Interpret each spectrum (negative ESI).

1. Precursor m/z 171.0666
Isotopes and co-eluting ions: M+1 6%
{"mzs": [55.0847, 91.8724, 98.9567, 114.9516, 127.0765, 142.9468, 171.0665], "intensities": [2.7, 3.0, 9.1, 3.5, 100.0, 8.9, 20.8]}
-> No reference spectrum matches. Tentative formulas, best first: C8H11O4- (score 0.49, explains 47%). Losses from the precursor: CO2 to 127.0765. Observed at 440 s. Energy setting: 30.

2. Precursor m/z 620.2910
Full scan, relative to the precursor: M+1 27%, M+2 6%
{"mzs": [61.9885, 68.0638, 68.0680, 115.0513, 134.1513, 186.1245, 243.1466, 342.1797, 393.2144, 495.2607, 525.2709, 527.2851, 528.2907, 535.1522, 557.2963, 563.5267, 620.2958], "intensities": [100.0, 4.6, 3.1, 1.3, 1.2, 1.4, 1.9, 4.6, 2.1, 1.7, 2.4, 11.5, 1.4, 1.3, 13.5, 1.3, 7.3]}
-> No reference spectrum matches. Formula: undetermined. Observed at 443 s. Energy setting: 30.

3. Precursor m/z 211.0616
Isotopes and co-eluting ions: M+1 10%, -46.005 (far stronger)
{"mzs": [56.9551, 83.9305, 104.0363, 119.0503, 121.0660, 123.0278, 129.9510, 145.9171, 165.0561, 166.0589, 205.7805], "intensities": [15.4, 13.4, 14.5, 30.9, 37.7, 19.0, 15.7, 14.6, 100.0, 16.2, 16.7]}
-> Ion formula C10H11O5-; adduct and structure open. This scan alone may not settle the call. (p = 0.98). Observed at 425 s. Energy setting: 30.
Annotated peaks: 119.0503: C8H7O- (C2H4O4 lost) | 121.0660: C8H9O- (C2H2O4 lost) | 165.0561: C9H9O3- (CH2O2 lost)

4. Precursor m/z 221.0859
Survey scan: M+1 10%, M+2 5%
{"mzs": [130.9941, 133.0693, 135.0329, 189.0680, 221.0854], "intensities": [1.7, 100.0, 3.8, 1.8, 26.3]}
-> Best ion formula, uncertain: C9H17O4S-. (p = 0.54). Observed at 426 s. Energy setting: 30.
Annotated peaks: 133.0693: C6H13OS- (C3H4O3 lost) | 221.0854: C9H17O4S- (precursor)

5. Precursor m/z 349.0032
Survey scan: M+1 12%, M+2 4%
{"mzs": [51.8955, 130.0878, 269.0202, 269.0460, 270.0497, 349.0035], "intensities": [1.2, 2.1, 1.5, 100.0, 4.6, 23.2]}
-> Likely formula C15H10O8S ([M-H]-, ion C15H9O8S-). (p = 0.81). Observed at 442 s. Energy setting: 30.
Annotated peaks: 269.0460: C15H9O5- (SO3 lost) | 349.0035: C15H9O8S- (precursor)

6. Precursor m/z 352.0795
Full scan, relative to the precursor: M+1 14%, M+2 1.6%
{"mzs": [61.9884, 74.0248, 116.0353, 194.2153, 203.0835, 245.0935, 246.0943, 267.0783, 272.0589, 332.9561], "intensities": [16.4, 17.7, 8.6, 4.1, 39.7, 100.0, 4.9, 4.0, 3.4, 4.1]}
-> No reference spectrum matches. Tentative formulas, best first: C15H15FN3O4S- (score 0.90, explains 89%). Under C15H15FN3O4S-: peaks explained: 116.0353 C4H6NO3-, 74.0248 C2H4NO2-. Observed at 438 s. Energy setting: 30.

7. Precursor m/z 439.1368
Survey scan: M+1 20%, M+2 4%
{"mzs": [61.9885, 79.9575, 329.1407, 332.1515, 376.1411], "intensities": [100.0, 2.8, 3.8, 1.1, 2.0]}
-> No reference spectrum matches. Tentative formulas, best first: C20H27N2O5S2- (score 0.67, explains 100%). Observed at 440 s. Energy setting: 30.

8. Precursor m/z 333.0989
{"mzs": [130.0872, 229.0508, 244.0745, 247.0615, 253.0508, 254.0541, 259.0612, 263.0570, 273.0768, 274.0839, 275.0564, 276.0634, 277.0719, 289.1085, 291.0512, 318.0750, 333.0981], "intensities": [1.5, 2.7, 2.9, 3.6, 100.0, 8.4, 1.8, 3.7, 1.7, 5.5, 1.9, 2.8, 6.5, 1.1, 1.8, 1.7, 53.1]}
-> Best ion formula, uncertain: C17H17O7-. (p = 0.79) The spectrum may be mixed. Observed at 439 s. Energy setting: 30.
Annotated peaks: 253.0508: C15H9O4- (C2H8O3 lost) | 277.0719: C14H13O6- (C3H4O lost) | 333.0981: C17H17O7- (precursor)

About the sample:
Acquired on: Thermo Scientific Q Exactive Plus
Repository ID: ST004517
